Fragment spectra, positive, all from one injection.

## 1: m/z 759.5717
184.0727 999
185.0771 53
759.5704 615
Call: Probably PC 34:2, C42H80NO8P, as [M+H]+. The selected precursor is its M+1 isotope peak. It comes off at 509 s. CE 20.

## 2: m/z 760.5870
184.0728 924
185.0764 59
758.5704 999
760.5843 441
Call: Ion formula C42H83NO8P+; adduct and structure open. It comes off at 520 s. CE 20.

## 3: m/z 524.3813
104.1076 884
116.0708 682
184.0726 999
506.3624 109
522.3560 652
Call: Small ions: 116.0708 C5H10NO2+, 104.1076 C5H14NO+. Possible markers: 104.1076 (choline). Ranked ion formulas (unconfirmed): C30H54NO4S+ 0.08. It comes off at 541 s. CE 20.

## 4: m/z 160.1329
73.0105 411
114.1280 999 C7H16N+
Call: Ion formula C8H18NO2+; adduct and structure open. A better scan would help confirm this. It comes off at 512 s. CE 20.

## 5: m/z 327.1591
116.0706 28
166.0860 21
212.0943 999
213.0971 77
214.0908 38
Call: Ranked ion formulas (unconfirmed): C12H27N2O6S+ 0.15. It comes off at 540 s. CE 20.

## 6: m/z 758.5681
184.0721 763 C5H15NO4P+
185.0745 33
758.5689 999 precursor
Call: Likely formula C42H80NO8P ([M+H]+, ion C42H81NO8P+). Likely class: Glycerophospholipids. It comes off at 511 s. CE 20.

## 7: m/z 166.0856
103.0547 282 C8H7+
120.0817 999 C8H10N+ phenylalanine immonium
Call: Likely Phenylalanine, NC(Cc1ccccc1)C(=O)O (C9H11NO2, [M+H]+). Likely class: Carboxylic acids and derivatives. A better scan would help confirm this. It comes off at 517 s. CE 20.
Possible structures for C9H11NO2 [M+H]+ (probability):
- 89% Phenylalanine, NC(Cc1ccccc1)C(=O)O
- 11% something else

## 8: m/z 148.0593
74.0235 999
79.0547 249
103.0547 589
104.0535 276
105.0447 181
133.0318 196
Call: Small ions: 79.0547 C6H7+, 74.0235 C2H4NO2+. The spectrum may be mixed. It comes off at 544 s. CE 20.

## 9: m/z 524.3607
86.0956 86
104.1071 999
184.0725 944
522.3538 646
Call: Tentative composition C26H53NO7P+. The selected precursor is its M+2 isotope peak. It comes off at 513 s. CE 20.

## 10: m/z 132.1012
86.0966 999 C5H12N+
103.0545 576
Call: [M+H]+ of C6H13NO2; a weak lead is Leucine, CC(C)CC(N)C(=O)O or something close to it. Likely class: Carboxylic acids and derivatives. It comes off at 543 s. CE 20.
Possible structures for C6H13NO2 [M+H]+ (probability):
- 60% Leucine, CC(C)CC(N)C(=O)O
- 5% Isoleucine, CCC(C)C(N)C(=O)O
- 35% something else

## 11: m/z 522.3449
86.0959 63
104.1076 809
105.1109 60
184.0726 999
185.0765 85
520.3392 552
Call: A weak lead: LPC 18:2, C26H50NO7P, [M+H]+. The selected precursor is its M+2 isotope peak. It comes off at 510 s. CE 20.

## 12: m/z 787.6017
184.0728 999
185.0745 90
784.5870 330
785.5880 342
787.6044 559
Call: Ion formula C44H85NO8P+; adduct and structure open. Likely class: Glycerophospholipids. The selected precursor is its M+1 isotope peak. It comes off at 524 s. CE 20.

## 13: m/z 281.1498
70.0651 143 C4H8N+
116.0706 999 C5H10NO2+
117.0739 55
Call: Tentative composition C14H21N2O4+. The call may need more than this one scan. It comes off at 538 s. CE 20.
Possible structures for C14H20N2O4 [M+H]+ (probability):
- 13% COC(=O)C(Cc1ccccc1)NC(=O)C(N)C(C)O (in silico)
- 87% something else

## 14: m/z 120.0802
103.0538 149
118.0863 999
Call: Ion formula C8H10N+; adduct and structure open. A better scan would help confirm this. Some main peaks are unassigned, so the spectrum may be mixed. It comes off at 522 s. CE 20.

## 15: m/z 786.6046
184.0722 899 C5H15NO4P+
783.5667 76
784.5840 510
786.5981 999 precursor
Call: Ion formula C44H85NO8P+; adduct and structure open. Likely class: Glycerophospholipids. A better scan would help confirm this. It comes off at 517 s. CE 20.

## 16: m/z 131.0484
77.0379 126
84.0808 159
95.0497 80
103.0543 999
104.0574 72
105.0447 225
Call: Losses from the precursor: CO to 103.0543. Small ions: 84.0808 C5H10N+. Possible markers: 84.0808 (lysine or pipecolate immonium). It comes off at 531 s. CE 20.

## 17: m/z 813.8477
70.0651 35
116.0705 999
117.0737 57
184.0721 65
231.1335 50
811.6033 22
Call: Likely multiply charged ion. Another ion of the same compound would help confirm this. It comes off at 543 s. CE 20.

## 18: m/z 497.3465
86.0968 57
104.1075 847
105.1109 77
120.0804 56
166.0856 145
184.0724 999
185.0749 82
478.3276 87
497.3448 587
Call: Small ions: 104.1075 C5H14NO+, 86.0968 C5H12N+. Possible markers: 104.1075 (choline). It comes off at 532 s. CE 20.

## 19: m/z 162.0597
73.0104 858 C3H5S+
102.0562 999 C4H8NO2+
Call: [M+H]+ of C6H11NO2S; a weak lead is S-allyl-L-cysteine, C=CCSCC(N)C(=O)O or something close to it. Likely class: Carboxylic acids and derivatives. A better scan would help confirm this. It comes off at 498 s. CE 20.
Possible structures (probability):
- 47% S-allyl-L-cysteine, C=CCSCC(N)C(=O)O as [M+H]+
- 3% Fudosteine, NC(CSCCCO)C(=O)O as [M+H-H2O]+
- 50% something else

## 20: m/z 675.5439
116.0707 177 C5H10NO2+
184.0728 711 C5H15NO4P+
562.1859 67
673.5316 78
675.5447 999 precursor
Call: Likely formula C37H75N2O6P ([M+H]+, ion C37H76N2O6P+). It comes off at 542 s. CE 20.

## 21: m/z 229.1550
70.0652 442 C4H8N+
142.0846 399 C7H12NO2+
229.1529 999 precursor
Call: Tentative composition C11H21N2O3+. Likely class: Carboxylic acids and derivatives. It comes off at 529 s. CE 20.

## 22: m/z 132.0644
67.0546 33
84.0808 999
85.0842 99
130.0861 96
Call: Tentative composition C5H10NO3+. It comes off at 506 s. CE 20.

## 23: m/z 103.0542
77.0384 412 C6H5+
95.0490 247
103.0546 999 precursor
Call: Ion formula C8H7+; adduct and structure open. It comes off at 531 s. CE 20.

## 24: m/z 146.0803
74.0240 869 C2H4NO2+
74.0602 406 C3H8NO+
82.0650 598 C5H8N+
100.0756 999 C5H10NO+
102.0546 603 C4H8NO2+
102.0917 966 C5H12NO+
Call: Likely formula C6H11NO3 ([M+H]+, ion C6H12NO3+). Likely class: Carboxylic acids and derivatives. It comes off at 526 s. CE 20.

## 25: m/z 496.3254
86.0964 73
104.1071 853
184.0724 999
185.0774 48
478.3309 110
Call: Small ions: 104.1071 C5H14NO+, 86.0964 C5H12N+. Possible markers: 104.1071 (choline). It comes off at 509 s. CE 20.

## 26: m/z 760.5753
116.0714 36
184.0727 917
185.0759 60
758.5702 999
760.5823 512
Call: Probably PC 34:2, C42H80NO8P, as [M+H]+. The selected precursor is its M+2 isotope peak. It comes off at 541 s. CE 20.

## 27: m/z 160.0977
73.0112 730
74.0594 725 C3H8NO+
102.0552 999 C4H8NO2+
Call: Tentative composition C7H14NO3+. It comes off at 500 s. CE 20.
Possible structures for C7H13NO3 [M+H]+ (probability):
- 33% 2-(dimethylamino)-4-oxopentanoic acid, CC(=O)CC(C(=O)O)N(C)C
- 6% 2-(3-oxobutylamino)propanoic acid, CC(=O)CCNC(C)C(=O)O
- 61% something else

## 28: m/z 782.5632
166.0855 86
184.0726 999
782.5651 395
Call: Tentative composition C42H82NNaO8P+. Likely class: Glycerophospholipids. Another ion of the same compound would help confirm this. It comes off at 533 s. CE 20.

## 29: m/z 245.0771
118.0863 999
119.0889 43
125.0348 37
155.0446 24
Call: Likely Pseudouridine, O=c1[nH]cc(C2OC(CO)C(O)C2O)c(=O)[nH]1 (C9H12N2O6, [M+H]+). It comes off at 499 s. CE 20.

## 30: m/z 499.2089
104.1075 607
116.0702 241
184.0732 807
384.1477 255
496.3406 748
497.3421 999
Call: Small ions: 116.0702 C5H10NO2+, 104.1075 C5H14NO+. Possible markers: 104.1075 (choline). It comes off at 545 s. CE 20.

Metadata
Organism: Homo sapiens
Acquired on: Bruker Impact II QqTOF
Preparation in this study: Serum extracted with methanol and methyl tert-butyl ether, polar phase reconstituted in acetonitrile/water; HILIC (SeQuant ZIC-pHILIC) LC-MS/MS on Bruker Impact II QqTOF, data-dependent acquisition, positive mode.
Method: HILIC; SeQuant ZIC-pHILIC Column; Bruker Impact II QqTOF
Material: serum
Clinical group: compensated NAFLD-related cirrhosis
Sample: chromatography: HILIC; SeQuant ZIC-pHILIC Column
Data set: Cirrhosis-related metabolomics study
